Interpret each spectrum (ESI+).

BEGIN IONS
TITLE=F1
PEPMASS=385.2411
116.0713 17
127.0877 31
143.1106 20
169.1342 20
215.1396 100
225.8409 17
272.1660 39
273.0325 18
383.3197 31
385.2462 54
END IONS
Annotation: Small ions: 169.1342 C9H17N2O+, 116.0713 C5H10NO2+. Retention 144 s.

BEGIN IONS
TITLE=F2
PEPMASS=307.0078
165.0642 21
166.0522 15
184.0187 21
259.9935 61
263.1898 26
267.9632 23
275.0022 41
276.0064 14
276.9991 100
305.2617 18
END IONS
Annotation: Formula candidates: C14H6ClF2N2O2+ 0.51. If right, neutral C14H5ClF2N2O2, [M+H]+. Under C14H6ClF2N2O2+: assigned ions: 276.9991 C13H4ClF2N2O+, 275.0022 C13H5ClFN2O2+. Retention 188 s.

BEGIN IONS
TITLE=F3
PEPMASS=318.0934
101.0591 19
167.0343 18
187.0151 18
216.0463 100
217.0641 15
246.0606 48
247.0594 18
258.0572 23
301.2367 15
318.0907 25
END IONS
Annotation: Formula candidates: C11H16N3O8+ 0.14. Retention 202 s.

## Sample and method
Species: Homo sapiens
Instrument: maXis
Material: saliva
Method: C18 reverse phase, ESI positive, maXis
Extract: methanol-water (4:1)
Clinical group: severe dental caries
Dentition stage: Mixed
Study: Children Saliva
Tags: Saliva Childhood Caries Health
Repository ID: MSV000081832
